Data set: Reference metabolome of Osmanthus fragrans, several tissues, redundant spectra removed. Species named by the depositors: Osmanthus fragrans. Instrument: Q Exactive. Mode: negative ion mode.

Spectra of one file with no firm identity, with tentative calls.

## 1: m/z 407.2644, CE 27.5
59.0137:100[C2H3O2-] 347.2448:2 101.0246:2
ID: Tentatively Lauryl glucoside, CCCCCCCCCCCCOC1OC(CO)C(O)C(O)C1O or a related isomer (C18H36O6, [M+CH3COO]-). Estimated probability 0.56.
Possible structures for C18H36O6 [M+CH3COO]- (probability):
56% Lauryl glucoside, CCCCCCCCCCCCOC1OC(CO)C(O)C(O)C1O
44% none of these

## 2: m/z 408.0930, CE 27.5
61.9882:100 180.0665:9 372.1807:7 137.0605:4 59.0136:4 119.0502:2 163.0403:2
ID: Candidate ion formulas, none certain: C18H18NO10- (78% of fragment height).

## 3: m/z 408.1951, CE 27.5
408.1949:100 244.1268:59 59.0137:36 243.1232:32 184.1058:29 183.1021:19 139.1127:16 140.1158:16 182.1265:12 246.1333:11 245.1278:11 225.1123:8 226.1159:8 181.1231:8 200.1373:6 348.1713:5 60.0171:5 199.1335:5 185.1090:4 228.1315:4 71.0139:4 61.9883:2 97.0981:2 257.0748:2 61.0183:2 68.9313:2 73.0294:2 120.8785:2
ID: Low-mass fragments fit 71.0139 C3H3O2-, 59.0137 C2H3O2-.

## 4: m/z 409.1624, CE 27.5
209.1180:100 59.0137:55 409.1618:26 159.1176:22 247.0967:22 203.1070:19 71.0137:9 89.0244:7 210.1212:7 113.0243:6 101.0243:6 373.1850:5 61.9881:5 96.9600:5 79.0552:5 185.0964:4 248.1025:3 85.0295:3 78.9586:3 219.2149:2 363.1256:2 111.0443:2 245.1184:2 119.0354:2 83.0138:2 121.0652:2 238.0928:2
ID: Low-mass fragments fit 113.0243 C5H5O3-, 101.0243 C4H5O3-, 89.0244 C3H5O3-, 71.0137 C3H3O2-, 59.0137 C2H3O2-.

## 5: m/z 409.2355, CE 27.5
152.9957:100[C3H6O5P-] 78.9589:68[O3P-] 409.2355:17[C19H38O7P- (precursor)] 96.9695:5[H2O4P-] 171.0060:3 255.2326:2
ID: Likely the lipid LPA 16:0 (C19H39O7P, [M-H]-). Estimated probability 0.84.

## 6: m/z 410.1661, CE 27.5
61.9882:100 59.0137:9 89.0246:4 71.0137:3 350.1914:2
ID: Candidate ion formulas, none certain: C16H28NO11- (94% of fragment height). Low-mass fragments fit 59.0137 C2H3O2-.

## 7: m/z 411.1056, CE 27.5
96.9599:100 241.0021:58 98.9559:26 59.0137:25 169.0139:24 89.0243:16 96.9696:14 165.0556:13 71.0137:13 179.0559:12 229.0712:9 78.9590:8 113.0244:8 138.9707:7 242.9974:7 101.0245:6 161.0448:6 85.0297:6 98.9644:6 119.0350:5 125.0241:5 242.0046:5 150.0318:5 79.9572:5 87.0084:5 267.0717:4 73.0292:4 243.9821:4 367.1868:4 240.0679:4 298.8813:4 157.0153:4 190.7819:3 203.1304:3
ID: Low-mass fragments fit 113.0244 C5H5O3-, 101.0245 C4H5O3-, 89.0243 C3H5O3-, 85.0297 C4H5O2-, 71.0137 C3H3O2-, 59.0137 C2H3O2-. Possible markers: 89.0243 (lactate).

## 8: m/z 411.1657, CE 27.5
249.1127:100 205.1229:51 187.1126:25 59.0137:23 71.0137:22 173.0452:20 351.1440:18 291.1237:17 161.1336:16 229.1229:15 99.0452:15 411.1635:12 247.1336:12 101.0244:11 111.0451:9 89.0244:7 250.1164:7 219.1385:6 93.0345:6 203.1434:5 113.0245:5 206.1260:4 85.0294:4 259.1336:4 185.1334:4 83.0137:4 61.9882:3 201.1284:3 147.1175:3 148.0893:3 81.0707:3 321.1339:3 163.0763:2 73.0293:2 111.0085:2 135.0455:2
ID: The ion is C20H27O9-.

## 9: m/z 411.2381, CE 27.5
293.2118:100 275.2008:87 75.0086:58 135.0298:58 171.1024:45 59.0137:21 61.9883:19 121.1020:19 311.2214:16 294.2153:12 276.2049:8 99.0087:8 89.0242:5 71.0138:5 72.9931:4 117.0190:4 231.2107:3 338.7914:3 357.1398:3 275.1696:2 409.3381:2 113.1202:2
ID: The ion is C22H35O7-.

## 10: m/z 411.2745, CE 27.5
59.0137:100[C2H3O2-]
ID: Best ion formula, uncertain: C23H39O6-. Estimated probability 0.56.

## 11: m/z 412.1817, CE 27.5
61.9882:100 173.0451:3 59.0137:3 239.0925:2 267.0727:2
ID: Candidate ion formulas, none certain: C16H30NO11- (83% of fragment height).

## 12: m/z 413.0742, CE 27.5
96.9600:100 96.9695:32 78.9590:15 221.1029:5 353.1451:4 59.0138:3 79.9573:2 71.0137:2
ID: Likely inorganic or metal-containing ion. Estimated probability 0.80.

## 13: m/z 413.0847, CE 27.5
96.9694:100[H2O4P-] 96.9599:73 78.9589:49[O3P-]
ID: C14H22O12P-; most likely C14H23O12P as [M-H]-. No structure assigned. Estimated probability 0.78.

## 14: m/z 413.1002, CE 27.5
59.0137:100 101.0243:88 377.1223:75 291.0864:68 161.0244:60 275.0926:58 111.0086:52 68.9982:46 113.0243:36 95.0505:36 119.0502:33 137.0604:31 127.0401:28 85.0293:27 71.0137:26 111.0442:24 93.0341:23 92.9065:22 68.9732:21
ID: Low-mass fragments fit 127.0401 C6H7O3-, 113.0243 C5H5O3-, 111.0086 C5H3O3-, 101.0243 C4H5O3-, 95.0505 C6H7O-, 85.0293 C4H5O2-, 71.0137 C3H3O2-, 59.0137 C2H3O2-. Possible markers: 113.0243 (hexuronic acid or hexose fragment).

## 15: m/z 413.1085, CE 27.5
267.0718:100 113.0244:27[C5H5O3-] 413.1060:27[C18H21O11- (precursor)] 85.0295:22[C4H5O2-] 59.0144:20[C2H3O2-] 145.0294:19[C9H5O2-] 71.0145:19[C3H3O2-] 119.0502:19[C8H7O-] 163.0399:18[C9H7O3-] 75.0087:11[C2H3O3-] 239.0920:8 87.0088:8[C3H3O3-] 173.0456:7[C7H9O5-] 89.0253:7[C3H5O3-] 249.0614:7[C9H13O8-] 99.0087:6[C4H3O3-] 191.0562:6[C7H11O6-] 268.0756:5 72.9931:4[C2HO3-] 95.0141:4[C5H3O2-] 117.0348:4 129.0202:2 195.1027:2 237.0772:2 57.0350:2 93.0353:2
ID: C18H21O11-; most likely C18H22O11 as [M-H]-. No structure assigned. Estimated probability 0.99.
Possible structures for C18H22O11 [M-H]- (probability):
10% O=C(C=Cc1ccc(O)cc1)OCC(O)COC1OC(C(=O)O)C(O)C(O)C1O (in silico)
3% O=C(C=Cc1ccc(O)cc1)OCC(CO)OC1OC(C(=O)O)C(O)C(O)C1O (in silico)
87% none of these

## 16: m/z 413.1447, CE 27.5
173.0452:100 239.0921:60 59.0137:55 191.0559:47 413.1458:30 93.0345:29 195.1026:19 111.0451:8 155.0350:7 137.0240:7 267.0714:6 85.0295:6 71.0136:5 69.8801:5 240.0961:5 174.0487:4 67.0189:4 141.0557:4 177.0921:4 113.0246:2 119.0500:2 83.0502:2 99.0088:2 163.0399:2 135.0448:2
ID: Low-mass fragments fit 111.0451 C6H7O2-, 93.0345 C6H5O-, 85.0295 C4H5O2-, 71.0136 C3H3O2-, 59.0137 C2H3O2-. Possible markers: 93.0345 (phenolate).
